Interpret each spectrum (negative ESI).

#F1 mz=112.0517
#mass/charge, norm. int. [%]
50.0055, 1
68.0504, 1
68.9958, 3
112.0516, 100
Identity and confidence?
Ion formula probably C4H6N3O-. It comes off at 857 s. CE 40.

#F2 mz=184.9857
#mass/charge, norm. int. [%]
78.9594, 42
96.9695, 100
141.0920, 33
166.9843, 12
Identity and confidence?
Reads as inorganic or metal-containing ion. It comes off at 781 s. CE 40.

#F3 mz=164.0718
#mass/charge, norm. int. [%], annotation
72.0092, 37, C2H2NO2- (loss of C7H8)
81.9216, 11, 
112.0955, 13, 
116.9031, 11, 
120.0463, 10, C7H6NO- (loss of C2H4O)
121.0292, 100, C7H5O2- (loss of C2H5N)
147.0452, 93, C9H7O2- (loss of NH3)
164.0718, 58, C9H10NO2- precursor
What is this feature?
Tentatively Phenylalanine, NC(Cc1ccccc1)C(=O)O (C9H11NO2, [M-H]-). It comes off at 763 s. CE 40.
Chance of each structure for C9H11NO2 [M-H]-: Phenylalanine, NC(Cc1ccccc1)C(=O)O: 54%; none of these: 46%

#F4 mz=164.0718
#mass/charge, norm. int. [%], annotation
62.9223, 7, 
72.0093, 22, C2H2NO2- (loss of C7H8)
80.9655, 11, 
92.0502, 11, C6H6N- (loss of C3H4O2)
121.0293, 100, C7H5O2- (loss of C2H5N)
123.8840, 8, 
138.1498, 8, 
147.0453, 64, C9H7O2- (loss of NH3)
164.0714, 43, C9H10NO2- precursor
What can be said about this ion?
Tentatively Phenylalanine, NC(Cc1ccccc1)C(=O)O (C9H11NO2, [M-H]-). It comes off at 775 s. CE 40.
Chance of each structure for C9H11NO2 [M-H]-: Phenylalanine, NC(Cc1ccccc1)C(=O)O: 54%; none of these: 46%

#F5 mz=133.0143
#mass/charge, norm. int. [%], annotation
59.0135, 8, C2H3O2- (loss of C2H2O3)
67.9944, 3, 
71.0139, 38, C3H3O2- (loss of CH2O3)
72.9932, 8, C2HO3- (loss of C2H4O2)
78.9592, 16, 
80.9650, 4, 
86.9407, 3, 
89.0246, 5, C3H5O3- (loss of CO2)
96.9694, 100, 
115.0036, 93, C4H3O4- (loss of H2O)
133.0143, 31, C4H5O5- precursor
Identity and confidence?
The ion is C4H5O5-. The spectrum may be mixed. It comes off at 781 s. CE 40.

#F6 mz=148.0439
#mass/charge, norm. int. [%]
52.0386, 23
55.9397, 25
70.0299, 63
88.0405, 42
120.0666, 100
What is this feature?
The ion is C5H10NO2S-. A better scan would help confirm this. Some main peaks are unassigned, so the spectrum may be mixed. The spectrum may be mixed. It comes off at 815 s. CE 40.

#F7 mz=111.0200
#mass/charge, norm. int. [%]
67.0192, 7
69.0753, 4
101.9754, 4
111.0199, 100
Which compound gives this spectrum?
The ion is C4H3N2O2-. It comes off at 787 s. CE 40.

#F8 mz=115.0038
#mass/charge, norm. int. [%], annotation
58.8870, 12, 
59.0137, 36, C2H3O2- (loss of C2O2)
71.0138, 100, C3H3O2- (loss of CO2)
71.0502, 48, 
83.0956, 12, 
95.9970, 12, 
97.0293, 15, 
115.0039, 15, C4H3O4- precursor
Which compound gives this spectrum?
The ion is C4H3O4-. A better scan would help confirm this. The spectrum may be mixed. It comes off at 797 s. CE 40.

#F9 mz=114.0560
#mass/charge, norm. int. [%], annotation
66.0348, 1, C4H4N- (loss of CH4O2)
78.9543, 1, 
84.0220, 1, 
86.0255, 1, C3H4NO2- (loss of C2H4)
104.8839, 1, 
114.0560, 100, C5H8NO2- precursor
What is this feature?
Ion C5H8NO2-, likely [M-H]- of C5H9NO2; structure open. It comes off at 761 s. CE 40.
Chance of each structure for C5H9NO2 [M-H]-: N-Allylglycine, C=CCNCC(=O)O: 6%; N-hydroxycyclobutanecarboxamide, O=C(NO)C1CCC1: 4%; none of these: 90%

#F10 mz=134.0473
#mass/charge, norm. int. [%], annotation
80.9655, 4, 
107.0364, 5, C4H3N4- (loss of HCN)
134.0474, 100, C5H4N5- precursor
Which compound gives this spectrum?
The ion is C5H4N5-. A better scan would help confirm this. It comes off at 811 s. CE 40.

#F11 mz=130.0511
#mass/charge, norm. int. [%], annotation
58.0296, 28, C2H4NO- (loss of C3H4O2)
88.0406, 100, C3H6NO2- (loss of C2H2O)
130.0508, 53, C5H8NO3- precursor
Identity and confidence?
Tentatively N-acetylalanine, CC(=O)NC(C)C(=O)O or a related isomer (C5H9NO3, [M-H]-). Class: Carboxylic acids and derivatives. The spectrum may be mixed. It comes off at 771 s. CE 40.
Chance of each structure for C5H9NO3 [M-H]-: N-acetylalanine, CC(=O)NC(C)C(=O)O: 26%; N-Acetyl-beta-alanine, CC(=O)NCCC(=O)O: 17%; none of these: 57%

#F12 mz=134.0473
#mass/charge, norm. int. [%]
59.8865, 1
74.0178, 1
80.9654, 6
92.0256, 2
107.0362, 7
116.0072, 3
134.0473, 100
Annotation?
The ion is C5H4N5-. It comes off at 823 s. CE 40.

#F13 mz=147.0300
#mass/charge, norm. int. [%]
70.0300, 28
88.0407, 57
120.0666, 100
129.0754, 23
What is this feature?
The ion is C5H7O5-. A better scan would help confirm this. Some main peaks are unassigned, so the spectrum may be mixed. It comes off at 803 s. CE 40.

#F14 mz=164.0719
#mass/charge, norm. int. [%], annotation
72.0092, 16, C2H2NO2- (loss of C7H8)
76.0545, 5, 
79.9576, 4, 
89.0678, 6, 
103.9894, 5, 
121.0295, 100, C7H5O2- (loss of C2H5N)
147.0453, 63, C9H7O2- (loss of NH3)
164.0712, 25, C9H10NO2- precursor
Which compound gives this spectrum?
Tentatively Phenylalanine, NC(Cc1ccccc1)C(=O)O (C9H11NO2, [M-H]-). It comes off at 859 s. CE 40.
Chance of each structure for C9H11NO2 [M-H]-: Phenylalanine, NC(Cc1ccccc1)C(=O)O: 54%; none of these: 46%

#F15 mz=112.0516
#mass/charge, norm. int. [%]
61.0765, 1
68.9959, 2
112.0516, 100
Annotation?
Ion formula probably C4H6N3O-. A better scan would help confirm this. It comes off at 761 s. CE 40.

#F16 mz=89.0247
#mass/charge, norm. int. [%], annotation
59.0137, 2, C2H3O2- (loss of CH2O)
60.9928, 2, CHO3- (loss of C2H4)
71.0139, 3, C3H3O2- (loss of H2O)
89.0246, 100, C3H5O3- precursor
Annotation?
Ion C3H5O3-, likely [M-H]- of C3H6O3; structure open. It comes off at 793 s. CE 40.
Chance of each structure for C3H6O3 [M-H]-: 3-hydroxypropionic acid, O=C(O)CCO: 48%; Dihydroxyacetone, O=C(CO)CO: 14%; oxetane-2,2-diol, OC1(O)CCO1: 3%; none of these: 35%

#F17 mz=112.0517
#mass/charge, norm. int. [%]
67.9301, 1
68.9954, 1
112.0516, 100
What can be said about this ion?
Ion formula probably C4H6N3O-. A better scan would help confirm this. It comes off at 773 s. CE 40.

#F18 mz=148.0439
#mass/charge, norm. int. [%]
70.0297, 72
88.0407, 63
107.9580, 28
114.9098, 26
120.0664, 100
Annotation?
The ion is C5H10NO2S-. A better scan would help confirm this. It comes off at 843 s. CE 40.

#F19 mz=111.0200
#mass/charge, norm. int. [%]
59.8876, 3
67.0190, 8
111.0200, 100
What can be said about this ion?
The ion is C4H3N2O2-. A better scan would help confirm this. It comes off at 799 s. CE 40.

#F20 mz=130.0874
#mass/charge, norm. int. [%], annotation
82.9121, 1, 
88.0406, 3, C3H6NO2- (loss of C3H6)
130.0873, 100, C6H12NO2- precursor
Identity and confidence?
The ion is C6H12NO2-. A better scan would help confirm this. It comes off at 833 s. CE 40.

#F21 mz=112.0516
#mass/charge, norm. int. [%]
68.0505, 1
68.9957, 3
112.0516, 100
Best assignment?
Ion C4H6N3O-, likely [M-H]- of C4H7N3O; structure open. It comes off at 821 s. CE 40.

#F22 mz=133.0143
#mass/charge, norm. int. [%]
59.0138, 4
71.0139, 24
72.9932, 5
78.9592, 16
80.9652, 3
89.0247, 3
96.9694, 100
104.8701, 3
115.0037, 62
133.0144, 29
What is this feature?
The ion is C4H5O5-. The spectrum may be mixed. It comes off at 769 s. CE 40.

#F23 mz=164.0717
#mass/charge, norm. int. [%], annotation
72.0091, 12, C2H2NO2- (loss of C7H8)
80.9657, 5, 
88.0001, 5, 
91.8807, 5, 
93.0347, 5, C6H5O- (loss of C3H5NO)
121.0295, 100, C7H5O2- (loss of C2H5N)
147.0455, 54, C9H7O2- (loss of NH3)
153.1678, 5, 
164.0717, 16, C9H10NO2- precursor
What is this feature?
Tentatively Phenylalanine, NC(Cc1ccccc1)C(=O)O (C9H11NO2, [M-H]-). It comes off at 835 s. CE 40.
Chance of each structure for C9H11NO2 [M-H]-: Phenylalanine, NC(Cc1ccccc1)C(=O)O: 54%; none of these: 46%

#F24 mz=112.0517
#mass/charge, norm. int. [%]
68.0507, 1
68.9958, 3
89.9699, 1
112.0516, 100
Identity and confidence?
Ion formula probably C4H6N3O-. It comes off at 845 s. CE 40.

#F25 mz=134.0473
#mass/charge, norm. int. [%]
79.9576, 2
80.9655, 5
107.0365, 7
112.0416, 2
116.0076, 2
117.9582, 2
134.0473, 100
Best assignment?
The ion is C5H4N5-. It comes off at 787 s. CE 40.

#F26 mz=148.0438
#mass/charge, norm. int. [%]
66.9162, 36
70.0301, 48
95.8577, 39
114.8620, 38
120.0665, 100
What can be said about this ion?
Ion formula probably C5H10NO2S-. Some main peaks are unassigned, so the spectrum may be mixed. It comes off at 779 s. CE 40.

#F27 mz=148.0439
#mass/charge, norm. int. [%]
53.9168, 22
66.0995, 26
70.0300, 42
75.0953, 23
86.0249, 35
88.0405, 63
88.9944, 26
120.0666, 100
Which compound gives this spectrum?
The ion is C5H10NO2S-. Some main peaks are unassigned, so the spectrum may be mixed. It comes off at 767 s. CE 40.

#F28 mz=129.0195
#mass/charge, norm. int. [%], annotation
85.0298, 100, C4H5O2- (loss of CO2)
94.9116, 27, 
111.0448, 26, 
129.0185, 31, C5H5O4- precursor
What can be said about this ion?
Ion C5H5O4-, likely [M-H]- of C5H6O4; structure open. The spectrum may be mixed. It comes off at 833 s. CE 40.
Chance of each structure for C5H6O4 [M-H]-: Itaconic acid, C=C(CC(=O)O)C(=O)O: 36%; Citraconic acid, CC(=CC(=O)O)C(=O)O: 5%; none of these: 59%

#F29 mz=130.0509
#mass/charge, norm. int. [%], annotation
87.0449, 18, C4H7O2- (loss of HNCO)
88.0404, 100, C3H6NO2- (loss of C2H2O)
130.0506, 56, C5H8NO3- precursor
What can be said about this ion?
Ion C5H8NO3-, likely [M-H]- of C5H9NO3; structure open. Class: Carboxylic acids and derivatives. A better scan would help confirm this. The spectrum may be mixed. It comes off at 807 s. CE 40.
Chance of each structure for C5H9NO3 [M-H]-: N-acetylalanine, CC(=O)NC(C)C(=O)O: 46%; N-Acetyl-beta-alanine, CC(=O)NCCC(=O)O: 16%; none of these: 38%

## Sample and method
Organism: Homo sapiens
Mass spectrometer: Thermo Q Exactive Plus Orbitrap
Run details: material: tumor-infiltrating myeloid cells; clinical group: glioblastoma; chromatography: HILIC; Water''s Xbridge amide (100 x 3mm, 3.5 um); treatment: Tumor
Study: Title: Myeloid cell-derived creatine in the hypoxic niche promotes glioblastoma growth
